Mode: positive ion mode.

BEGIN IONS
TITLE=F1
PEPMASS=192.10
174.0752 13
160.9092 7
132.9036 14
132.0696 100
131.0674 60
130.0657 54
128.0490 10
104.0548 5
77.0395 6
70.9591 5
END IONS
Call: Reads as inorganic or metal-containing ion. A better scan would help confirm this. (p = 0.78). Retention 8.6 min.

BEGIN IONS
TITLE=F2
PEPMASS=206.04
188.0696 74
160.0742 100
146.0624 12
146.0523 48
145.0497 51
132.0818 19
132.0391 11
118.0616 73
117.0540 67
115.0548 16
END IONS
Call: No annotation. Retention 8.6 min.

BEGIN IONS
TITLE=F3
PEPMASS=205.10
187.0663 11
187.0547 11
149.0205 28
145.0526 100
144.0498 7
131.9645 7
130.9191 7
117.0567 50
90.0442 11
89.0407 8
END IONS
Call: Reads as inorganic or metal-containing ion. A better scan would help confirm this. (p = 0.78). Retention 8.6 min.

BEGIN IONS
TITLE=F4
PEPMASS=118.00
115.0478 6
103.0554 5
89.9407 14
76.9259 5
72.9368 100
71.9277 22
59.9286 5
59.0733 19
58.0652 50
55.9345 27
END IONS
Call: Reads as inorganic or metal-containing ion. (p = 0.80). Retention 8.6 min.

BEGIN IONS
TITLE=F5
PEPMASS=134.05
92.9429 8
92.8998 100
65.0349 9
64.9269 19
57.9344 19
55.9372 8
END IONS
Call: Reads as inorganic or metal-containing ion. (p = 0.80). Retention 8.6 min.

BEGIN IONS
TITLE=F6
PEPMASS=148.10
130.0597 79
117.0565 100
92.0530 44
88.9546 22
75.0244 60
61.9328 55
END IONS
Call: Reads as inorganic or metal-containing ion. A better scan would help confirm this. (p = 0.76). Retention 8.6 min.

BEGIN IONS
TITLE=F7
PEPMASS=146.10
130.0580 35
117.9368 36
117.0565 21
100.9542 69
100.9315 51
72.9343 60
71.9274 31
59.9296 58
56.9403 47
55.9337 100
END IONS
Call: Reads as inorganic or metal-containing ion. (p = 0.80). Retention 8.6 min.

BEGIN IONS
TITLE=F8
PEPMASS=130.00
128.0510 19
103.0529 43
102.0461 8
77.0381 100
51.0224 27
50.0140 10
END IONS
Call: Reads as inorganic or metal-containing ion. A better scan would help confirm this. (p = 0.78). Retention 8.6 min.

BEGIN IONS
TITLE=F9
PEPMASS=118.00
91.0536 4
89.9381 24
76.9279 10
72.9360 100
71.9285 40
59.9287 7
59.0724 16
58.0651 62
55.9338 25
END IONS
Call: Reads as inorganic or metal-containing ion. (p = 0.80). Retention 8.6 min.

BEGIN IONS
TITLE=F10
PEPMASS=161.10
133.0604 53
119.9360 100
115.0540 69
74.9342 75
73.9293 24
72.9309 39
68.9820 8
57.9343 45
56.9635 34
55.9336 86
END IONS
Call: Reads as inorganic or metal-containing ion. A better scan would help confirm this. (p = 0.78). Retention 8.6 min.

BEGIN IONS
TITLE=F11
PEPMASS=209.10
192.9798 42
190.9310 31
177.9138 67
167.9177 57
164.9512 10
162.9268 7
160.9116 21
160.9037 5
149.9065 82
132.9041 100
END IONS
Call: Reads as inorganic or metal-containing ion. (p = 0.80). Retention 8.6 min.

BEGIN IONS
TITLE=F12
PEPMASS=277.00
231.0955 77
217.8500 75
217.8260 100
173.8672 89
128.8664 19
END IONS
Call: Reads as inorganic or metal-containing ion. A better scan would help confirm this. (p = 0.78). Retention 8.6 min.

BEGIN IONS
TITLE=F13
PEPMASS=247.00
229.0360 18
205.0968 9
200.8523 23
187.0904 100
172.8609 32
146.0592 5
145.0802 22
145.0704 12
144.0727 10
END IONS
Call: Reads as inorganic or metal-containing ion. A better scan would help confirm this. (p = 0.78). Retention 8.6 min.

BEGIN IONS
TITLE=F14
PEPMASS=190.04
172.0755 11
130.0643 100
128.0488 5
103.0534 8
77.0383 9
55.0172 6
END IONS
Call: Reads as inorganic or metal-containing ion. A better scan would help confirm this. (p = 0.78). Retention 8.6 min.

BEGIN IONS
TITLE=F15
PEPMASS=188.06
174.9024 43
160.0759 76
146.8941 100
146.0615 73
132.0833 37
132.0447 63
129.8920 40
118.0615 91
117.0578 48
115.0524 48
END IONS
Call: Reads as inorganic or metal-containing ion. A better scan would help confirm this. (p = 0.78). Retention 8.6 min.

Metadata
Acquired on: ABI Sciex 5600 TripleTOF
Sample metadata: run type: standard; chromatography: Reversed phase; ACQUITY UPLC BEH C18 (100 x 2.1mm,1.7um); material: Blood (serum)
Study: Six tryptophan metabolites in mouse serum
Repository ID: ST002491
